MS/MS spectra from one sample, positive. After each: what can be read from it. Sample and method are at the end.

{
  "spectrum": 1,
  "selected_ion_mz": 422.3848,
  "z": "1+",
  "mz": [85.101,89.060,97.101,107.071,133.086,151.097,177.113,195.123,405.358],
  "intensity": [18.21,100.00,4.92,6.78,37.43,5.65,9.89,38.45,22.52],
  "label": ["C6H13+","","C7H13+","C4H11O3+","","C6H15O4+","","C8H19O5+","C23H49O5+ (loss of NH3)"]
}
[M+NH4]+ of C23H48O5; a weak lead is 2-[2-[2-(2-pentadecoxyethoxy)ethoxy]ethoxy]ethanol, CCCCCCCCCCCCCCCOCCOCCOCCOCCO or something close to it. Estimated probability 0.52. RT = 11.7 min.
Structure candidates for C23H48O5 [M+NH4]+, most likely first: 2-[2-[2-(2-pentadecoxyethoxy)ethoxy]ethoxy]ethanol, CCCCCCCCCCCCCCCOCCOCCOCCOCCO, p=52% | something else, p=48%

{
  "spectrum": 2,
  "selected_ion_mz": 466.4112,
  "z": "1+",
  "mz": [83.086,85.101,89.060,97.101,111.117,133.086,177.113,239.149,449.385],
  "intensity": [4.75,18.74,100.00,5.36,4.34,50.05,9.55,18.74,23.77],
  "label": ["C6H11+","C6H13+","","C7H13+","C8H15+","","","C10H23O6+","C25H53O6+ (loss of NH3)"]
}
[M+NH4]+ of C25H52O6; a weak lead is CCCCCCCCCCCCCCCOCCOCCOCCOCCOCCO or something close to it. Estimated probability 0.53. RT = 11.7 min.
Structure candidates for C25H52O6 [M+NH4]+, most likely first: CCCCCCCCCCCCCCCOCCOCCOCCOCCOCCO, p=53% | something else, p=47%

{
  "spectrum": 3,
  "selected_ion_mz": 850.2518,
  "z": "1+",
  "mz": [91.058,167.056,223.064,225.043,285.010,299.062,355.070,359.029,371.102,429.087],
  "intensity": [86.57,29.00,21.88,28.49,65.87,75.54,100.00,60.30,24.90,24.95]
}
Likely siloxane background ion. Estimated probability 0.95. RT = 11.8 min

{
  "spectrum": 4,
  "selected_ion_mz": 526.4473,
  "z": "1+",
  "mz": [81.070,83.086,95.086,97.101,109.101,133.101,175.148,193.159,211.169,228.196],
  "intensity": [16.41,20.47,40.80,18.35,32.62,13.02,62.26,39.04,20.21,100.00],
  "label": ["C6H9+","C6H11+","C7H11+","C7H13+","C8H13+","C10H13+","C13H19+","C13H21O+","C13H23O2+","C13H26NO2+"]
}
Composition C31H60NO5+; not identified further. This scan alone may not settle the call. Estimated probability 0.97. RT = 11.8 min

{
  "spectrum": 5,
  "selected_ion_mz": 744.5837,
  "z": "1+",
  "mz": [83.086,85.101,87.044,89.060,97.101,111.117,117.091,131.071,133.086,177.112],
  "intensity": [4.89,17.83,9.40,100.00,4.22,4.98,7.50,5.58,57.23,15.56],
  "label": ["C6H11+","C6H13+","C4H7O2+","C4H9O2+","C7H13+","C8H15+","C6H13O2+","C6H11O3+","C6H13O3+","C8H17O4+"]
}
[M+NH4]+ of C38H78O12; a weak lead is CCCCCCCCCCCCCCCCOCCOCCOCCOCCOCCOCCOCCOCCOCCOCCOCCO or something close to it. Estimated probability 0.63. RT = 11.9 min.
Structure candidates for C38H78O12 [M+NH4]+, most likely first: CCCCCCCCCCCCCCCCOCCOCCOCCOCCOCCOCCOCCOCCOCCOCCOCCO, p=63% | something else, p=37%

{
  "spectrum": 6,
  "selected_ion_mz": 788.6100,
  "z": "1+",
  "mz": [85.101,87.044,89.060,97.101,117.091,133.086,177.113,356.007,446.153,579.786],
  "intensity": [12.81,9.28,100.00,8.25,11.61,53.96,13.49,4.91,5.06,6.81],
  "label": ["C6H13+","C4H7O2+","C4H9O2+","C7H13+","C6H13O2+","C6H13O3+","C8H17O4+","","",""]
}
[M+NH4]+ of C40H82O13; a weak lead is CCCCCCCCCCCCCCCCOCCOCCOCCOCCOCCOCCOCCOCCOCCOCCOCCOCCO or something close to it. Estimated probability 0.52. RT = 11.9 min.
Structure candidates for C40H82O13 [M+NH4]+, most likely first: CCCCCCCCCCCCCCCCOCCOCCOCCOCCOCCOCCOCCOCCOCCOCCOCCOCCO, p=38% | CCCCCCCCC(CCCCCC)COCCOCCOCCOCCOCCOCCOCCOCCOCCOCCOCCOCCO, p=5% | CCCCCCCCCCCCC(CC)COCCOCCOCCOCCOCCOCCOCCOCCOCCOCCOCCOCCO, p=4% | something else, p=53%

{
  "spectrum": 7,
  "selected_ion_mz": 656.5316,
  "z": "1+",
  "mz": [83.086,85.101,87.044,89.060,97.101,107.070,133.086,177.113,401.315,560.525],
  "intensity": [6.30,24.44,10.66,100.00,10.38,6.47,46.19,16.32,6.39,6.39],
  "label": ["C6H11+","C6H13+","C4H7O2+","","C7H13+","C4H11O3+","","","","C33H70NO5+ (loss of CH4O5)"]
}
[M+NH4]+ of C34H70O10; a weak lead is CCCCCCCCCCCCCCCCOCCOCCOCCOCCOCCOCCOCCOCCOCCO or something close to it. Likely class: Organooxygen compounds. Estimated probability 0.64. RT = 11.9 min.
Structure candidates for C34H70O10 [M+NH4]+, most likely first: CCCCCCCCCCCCCCCCOCCOCCOCCOCCOCCOCCOCCOCCOCCO, p=64% | something else, p=36%

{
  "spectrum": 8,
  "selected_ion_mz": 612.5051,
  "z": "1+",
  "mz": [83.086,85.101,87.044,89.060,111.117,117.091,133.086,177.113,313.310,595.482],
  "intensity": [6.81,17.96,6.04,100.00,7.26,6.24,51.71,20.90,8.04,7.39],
  "label": ["C6H11+","C6H13+","C4H7O2+","","C8H15+","C6H13O2+","","","C20H41O2+",""]
}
[M+NH4]+ of C32H66O9; a weak lead is CCCCCCCCCCCCCCCCOCCOCCOCCOCCOCCOCCOCCOCCO or something close to it. Likely class: Organooxygen compounds. Estimated probability 0.54. RT = 11.9 min.
Structure candidates for C32H66O9 [M+NH4]+, most likely first: CCCCCCCCCCCCCCCCOCCOCCOCCOCCOCCOCCOCCOCCO, p=54% | something else, p=46%

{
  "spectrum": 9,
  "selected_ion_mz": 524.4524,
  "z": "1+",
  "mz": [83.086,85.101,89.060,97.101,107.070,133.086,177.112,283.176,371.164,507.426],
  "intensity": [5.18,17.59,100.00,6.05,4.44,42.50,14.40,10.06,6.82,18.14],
  "label": ["C6H11+","C6H13+","","C7H13+","C4H11O3+","","","C12H27O7+","","C28H59O7+ (loss of NH3)"]
}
[M+NH4]+ of C28H58O7; a weak lead is CCCCCCCCCCCCCCCCOCCOCCOCCOCCOCCOCCO or something close to it. Estimated probability 0.57. RT = 11.9 min.
Structure candidates for C28H58O7 [M+NH4]+, most likely first: CCCCCCCCCCCCCCCCOCCOCCOCCOCCOCCOCCO, p=57% | something else, p=43%

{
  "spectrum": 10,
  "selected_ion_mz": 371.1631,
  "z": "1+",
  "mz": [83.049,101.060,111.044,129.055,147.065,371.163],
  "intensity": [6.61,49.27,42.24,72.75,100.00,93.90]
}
Likely siloxane background ion. This scan alone may not settle the call. Estimated probability 0.93. RT = 11.9 min

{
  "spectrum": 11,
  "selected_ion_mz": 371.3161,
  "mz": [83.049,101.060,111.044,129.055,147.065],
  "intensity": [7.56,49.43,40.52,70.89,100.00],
  "label": ["C5H7O+","C5H9O2+","C6H7O2+","C6H9O3+","C6H11O4+"]
}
Likely Di(2-ethylhexyl) adipate, CCCCC(CC)COC(=O)CCCCC(=O)OCC(CC)CCCC (C22H42O4, [M+H]+). Estimated probability 0.71. RT = 12.0 min.
Structure candidates for C22H42O4 [M+H]+, most likely first: Di(2-ethylhexyl) adipate, CCCCC(CC)COC(=O)CCCCC(=O)OCC(CC)CCCC, p=71% | bis(2,2,4-trimethylpentyl) hexanedioate, CC(C)CC(C)(C)COC(=O)CCCCC(=O)OCC(C)(C)CC(C)C, p=5% | Dioctyl adipate, CCCCCCCCOC(=O)CCCCC(=O)OCCCCCCCC, p=4% | something else, p=20%

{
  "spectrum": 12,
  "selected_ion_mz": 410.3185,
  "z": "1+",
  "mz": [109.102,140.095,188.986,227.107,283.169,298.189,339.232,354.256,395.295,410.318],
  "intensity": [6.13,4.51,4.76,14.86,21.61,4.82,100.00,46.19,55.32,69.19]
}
Mass differences fit C4H8 to 354.256. Low-mass fragments fit 109.102 C8H13+. Ranked ion formulas (unconfirmed): C24H45NO2P+ (score 0.08, explains 84%). RT = 12.0 min

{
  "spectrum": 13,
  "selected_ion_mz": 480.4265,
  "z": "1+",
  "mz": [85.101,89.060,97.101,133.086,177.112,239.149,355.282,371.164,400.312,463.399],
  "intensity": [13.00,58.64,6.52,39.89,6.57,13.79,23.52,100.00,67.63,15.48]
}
Composition C26H58NO6+; not identified further. Some main peaks are unassigned, so the spectrum may be mixed. RT = 12.0 min

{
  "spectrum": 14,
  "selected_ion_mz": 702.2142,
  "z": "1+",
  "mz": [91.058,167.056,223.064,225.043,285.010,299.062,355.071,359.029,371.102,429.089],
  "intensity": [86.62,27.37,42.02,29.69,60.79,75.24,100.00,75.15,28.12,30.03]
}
Likely siloxane background ion. Estimated probability 0.95. RT = 12.1 min

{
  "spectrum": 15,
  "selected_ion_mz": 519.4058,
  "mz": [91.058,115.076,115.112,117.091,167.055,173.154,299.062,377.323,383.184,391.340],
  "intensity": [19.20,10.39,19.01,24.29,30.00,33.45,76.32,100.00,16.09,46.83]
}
Likely siloxane background ion. This scan alone may not settle the call. Estimated probability 0.93. RT = 12.2 min

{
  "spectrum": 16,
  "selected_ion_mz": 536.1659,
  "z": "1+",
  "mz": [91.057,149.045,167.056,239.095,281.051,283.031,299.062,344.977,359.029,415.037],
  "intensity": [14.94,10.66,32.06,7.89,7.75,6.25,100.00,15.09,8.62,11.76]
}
Likely siloxane background ion. Estimated probability 0.95. RT = 12.3 min

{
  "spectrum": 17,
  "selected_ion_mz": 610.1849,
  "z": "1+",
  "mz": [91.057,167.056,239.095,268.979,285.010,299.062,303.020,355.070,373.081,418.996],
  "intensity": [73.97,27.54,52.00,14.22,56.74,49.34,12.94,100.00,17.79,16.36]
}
Likely siloxane background ion. Estimated probability 0.95. RT = 12.3 min

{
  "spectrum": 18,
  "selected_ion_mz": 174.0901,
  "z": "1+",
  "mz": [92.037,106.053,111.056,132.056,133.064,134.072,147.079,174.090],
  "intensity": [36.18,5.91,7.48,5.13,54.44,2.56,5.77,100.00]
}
Mass differences fit HCN to 147.079. Low-mass fragments fit 132.056 C7H6N3+. RT = 12.5 min

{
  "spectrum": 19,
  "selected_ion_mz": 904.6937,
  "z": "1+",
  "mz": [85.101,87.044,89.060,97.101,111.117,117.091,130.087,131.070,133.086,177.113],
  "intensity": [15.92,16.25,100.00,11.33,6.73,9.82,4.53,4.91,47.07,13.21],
  "label": ["C6H13+","C4H7O2+","C4H9O2+","C7H13+","C8H15+","C6H13O2+","","C6H11O3+","C6H13O3+","C8H17O4+"]
}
C46H98NO15+; most likely C46H94O15 as [M+NH4]+. No structure assigned. Estimated probability 0.87. RT = 12.5 min.
Structure candidates for C46H94O15 [M+NH4]+, most likely first: CCCCCCCCCCCCCCCCCCOCCOCCOCCOCCOCCOCCOCCOCCOCCOCCOCCOCCOCCOCCO, p=48% | something else, p=52%

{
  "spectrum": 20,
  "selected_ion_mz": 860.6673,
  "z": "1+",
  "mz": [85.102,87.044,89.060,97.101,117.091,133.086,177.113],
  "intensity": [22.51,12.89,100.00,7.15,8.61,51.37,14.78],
  "label": ["C6H13+","C4H7O2+","C4H9O2+","C7H13+","C6H13O2+","C6H13O3+","C8H17O4+"]
}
[M+NH4]+ of C44H90O14; a weak lead is CCCCCCCCCCCCCCCCCCOCCOCCOCCOCCOCCOCCOCCOCCOCCOCCOCCOCCOCCO or something close to it. Estimated probability 0.60. RT = 12.6 min.
Structure candidates for C44H90O14 [M+NH4]+, most likely first: CCCCCCCCCCCCCCCCCCOCCOCCOCCOCCOCCOCCOCCOCCOCCOCCOCCOCCOCCO, p=60% | something else, p=40%

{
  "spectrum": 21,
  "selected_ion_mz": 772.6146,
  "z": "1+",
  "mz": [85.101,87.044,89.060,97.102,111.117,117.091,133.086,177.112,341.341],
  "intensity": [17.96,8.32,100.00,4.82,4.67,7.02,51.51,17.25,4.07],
  "label": ["C6H13+","C4H7O2+","C4H9O2+","C7H13+","C8H15+","C6H13O2+","C6H13O3+","C8H17O4+","C22H45O2+"]
}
[M+NH4]+ of C40H82O12; probably CCCCCCCCCCCCCCCCCCOCCOCCOCCOCCOCCOCCOCCOCCOCCOCCOCCO or a near isomer. Likely class: Organooxygen compounds. Estimated probability 0.71. RT = 12.6 min.
Structure candidates for C40H82O12 [M+NH4]+, most likely first: CCCCCCCCCCCCCCCCCCOCCOCCOCCOCCOCCOCCOCCOCCOCCOCCOCCO, p=71% | something else, p=29%

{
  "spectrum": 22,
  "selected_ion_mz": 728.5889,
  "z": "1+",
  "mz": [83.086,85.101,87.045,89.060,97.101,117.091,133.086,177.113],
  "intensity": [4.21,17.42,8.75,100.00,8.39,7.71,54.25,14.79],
  "label": ["C6H11+","C6H13+","C4H7O2+","","C7H13+","C6H13O2+","",""]
}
[M+NH4]+ of C38H78O11; a weak lead is CCCCCCCCCCCCCCCCCCOCCOCCOCCOCCOCCOCCOCCOCCOCCOCCO or something close to it. Estimated probability 0.52. RT = 12.6 min.
Structure candidates for C38H78O11 [M+NH4]+, most likely first: CCCCCCCCCCCCCCCCCCOCCOCCOCCOCCOCCOCCOCCOCCOCCOCCO, p=52% | something else, p=48%

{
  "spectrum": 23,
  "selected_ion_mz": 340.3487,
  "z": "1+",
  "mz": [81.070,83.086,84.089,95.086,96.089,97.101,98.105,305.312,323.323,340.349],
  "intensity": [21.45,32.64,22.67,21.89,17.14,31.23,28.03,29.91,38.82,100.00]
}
Composition C22H44NO+; not identified further. What was isolated is the M+2 isotope of that ion. RT = 12.6 min

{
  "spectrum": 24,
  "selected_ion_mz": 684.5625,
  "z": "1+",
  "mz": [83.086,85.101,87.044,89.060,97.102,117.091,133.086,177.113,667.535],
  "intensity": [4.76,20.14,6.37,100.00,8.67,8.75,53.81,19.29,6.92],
  "label": ["C6H11+","C6H13+","C4H7O2+","","C7H13+","C6H13O2+","","","C36H75O10+ (loss of NH3)"]
}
[M+NH4]+ of C36H74O10; probably CCCCCCCCCCCCCCCCCCOCCOCCOCCOCCOCCOCCOCCOCCOCCO or a near isomer. Estimated probability 0.73. RT = 12.6 min.
Structure candidates for C36H74O10 [M+NH4]+, most likely first: CCCCCCCCCCCCCCCCCCOCCOCCOCCOCCOCCOCCOCCOCCOCCO, p=73% | something else, p=27%

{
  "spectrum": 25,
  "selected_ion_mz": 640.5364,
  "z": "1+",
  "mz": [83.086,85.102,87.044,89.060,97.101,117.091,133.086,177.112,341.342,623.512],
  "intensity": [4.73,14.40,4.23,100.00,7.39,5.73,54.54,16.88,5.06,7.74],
  "label": ["C6H11+","C6H13+","C4H7O2+","","C7H13+","C6H13O2+","","","C22H45O2+","C34H71O9+ (loss of NH3)"]
}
[M+NH4]+ of C34H70O9; a weak lead is CCCCCCCCCCCCCCCCCCOCCOCCOCCOCCOCCOCCOCCOCCO or something close to it. Likely class: Organooxygen compounds. Estimated probability 0.63. RT = 12.7 min.
Structure candidates for C34H70O9 [M+NH4]+, most likely first: CCCCCCCCCCCCCCCCCCOCCOCCOCCOCCOCCOCCOCCOCCO, p=63% | something else, p=37%

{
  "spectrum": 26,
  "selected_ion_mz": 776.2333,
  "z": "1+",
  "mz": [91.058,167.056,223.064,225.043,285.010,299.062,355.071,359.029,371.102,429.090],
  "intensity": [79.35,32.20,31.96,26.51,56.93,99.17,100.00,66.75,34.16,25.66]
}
Likely siloxane background ion. Estimated probability 0.95. RT = 12.7 min

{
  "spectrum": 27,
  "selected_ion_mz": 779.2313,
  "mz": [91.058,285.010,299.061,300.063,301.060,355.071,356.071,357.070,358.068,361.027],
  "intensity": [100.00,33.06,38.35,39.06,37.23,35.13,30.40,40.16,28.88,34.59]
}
No confident match or formula. RT = 12.7 min

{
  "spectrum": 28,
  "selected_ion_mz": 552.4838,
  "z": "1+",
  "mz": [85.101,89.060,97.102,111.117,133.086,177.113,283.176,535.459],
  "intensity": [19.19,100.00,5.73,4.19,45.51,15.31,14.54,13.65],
  "label": ["C6H13+","","C7H13+","C8H15+","","","C12H27O7+","C30H63O7+ (loss of NH3)"]
}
[M+NH4]+ of C30H62O7; a weak lead is CCCCCCCCCCCCCCCCCCOCCOCCOCCOCCOCCOCCO or something close to it. Estimated probability 0.65. RT = 12.7 min.
Structure candidates for C30H62O7 [M+NH4]+, most likely first: CCCCCCCCCCCCCCCCCCOCCOCCOCCOCCOCCOCCO, p=65% | something else, p=35%

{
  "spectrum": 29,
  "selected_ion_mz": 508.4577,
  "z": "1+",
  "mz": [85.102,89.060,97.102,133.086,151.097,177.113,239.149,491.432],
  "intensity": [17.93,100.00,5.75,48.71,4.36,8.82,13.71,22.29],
  "label": ["C6H13+","","C7H13+","","C6H15O4+","","C10H23O6+","C28H59O6+ (loss of NH3)"]
}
[M+NH4]+ of C28H58O6; a weak lead is 2-[2-[2-[2-(2-octadecoxyethoxy)ethoxy]ethoxy]ethoxy]ethanol, CCCCCCCCCCCCCCCCCCOCCOCCOCCOCCOCCO or something close to it. Likely class: Organooxygen compounds. Estimated probability 0.60. RT = 12.7 min.
Structure candidates for C28H58O6 [M+NH4]+, most likely first: 2-[2-[2-[2-(2-octadecoxyethoxy)ethoxy]ethoxy]ethoxy]ethanol, CCCCCCCCCCCCCCCCCCOCCOCCOCCOCCOCCO, p=60% | something else, p=40%

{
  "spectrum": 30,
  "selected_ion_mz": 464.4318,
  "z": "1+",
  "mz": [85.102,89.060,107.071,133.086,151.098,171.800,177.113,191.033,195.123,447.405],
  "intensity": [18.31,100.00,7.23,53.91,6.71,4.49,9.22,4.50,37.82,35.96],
  "label": ["C6H13+","","C4H11O3+","","C6H15O4+","","","","C8H19O5+","C26H55O5+ (loss of NH3)"]
}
[M+NH4]+ of C26H54O5; a weak lead is 2-[2-[2-(2-octadecoxyethoxy)ethoxy]ethoxy]ethanol, CCCCCCCCCCCCCCCCCCOCCOCCOCCOCCO or something close to it. Estimated probability 0.69. RT = 12.7 min.
Structure candidates for C26H54O5 [M+NH4]+, most likely first: 2-[2-[2-(2-octadecoxyethoxy)ethoxy]ethoxy]ethanol, CCCCCCCCCCCCCCCCCCOCCOCCOCCOCCO, p=69% | something else, p=31%

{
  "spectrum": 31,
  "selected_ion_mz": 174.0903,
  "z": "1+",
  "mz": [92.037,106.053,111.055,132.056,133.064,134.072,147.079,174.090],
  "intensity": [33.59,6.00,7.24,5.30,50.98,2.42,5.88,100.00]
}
Mass differences fit HCN to 147.079. Low-mass fragments fit 132.056 C7H6N3+. RT = 12.9 min

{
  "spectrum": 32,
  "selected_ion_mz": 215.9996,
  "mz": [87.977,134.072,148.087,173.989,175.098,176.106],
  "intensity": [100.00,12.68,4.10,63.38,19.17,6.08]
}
Likely inorganic or metal-containing ion. This scan alone may not settle the call. Estimated probability 0.78. RT = 12.9 min

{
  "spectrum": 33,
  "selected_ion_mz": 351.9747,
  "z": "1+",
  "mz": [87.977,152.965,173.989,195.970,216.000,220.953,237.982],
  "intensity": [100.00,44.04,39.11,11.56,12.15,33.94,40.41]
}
Likely inorganic or metal-containing ion. Estimated probability 0.80. RT = 13.1 min

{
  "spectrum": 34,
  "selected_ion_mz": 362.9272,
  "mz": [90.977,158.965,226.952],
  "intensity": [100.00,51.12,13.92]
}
Likely salt cluster ion: C5H5O10Na6+. Estimated probability 0.94. RT = 13.1 min

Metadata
Source given for the study: environmental samples
Acquired on: Q Exactive
Study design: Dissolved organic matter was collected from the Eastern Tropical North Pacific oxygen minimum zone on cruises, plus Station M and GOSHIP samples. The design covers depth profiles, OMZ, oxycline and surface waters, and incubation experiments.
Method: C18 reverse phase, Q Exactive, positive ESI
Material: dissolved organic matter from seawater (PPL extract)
Extract: solid phase extraction (PPL), methanol
Data set: Lab ETNP 2017 and 2018
Keywords: DOM, marine metabolomes
Repository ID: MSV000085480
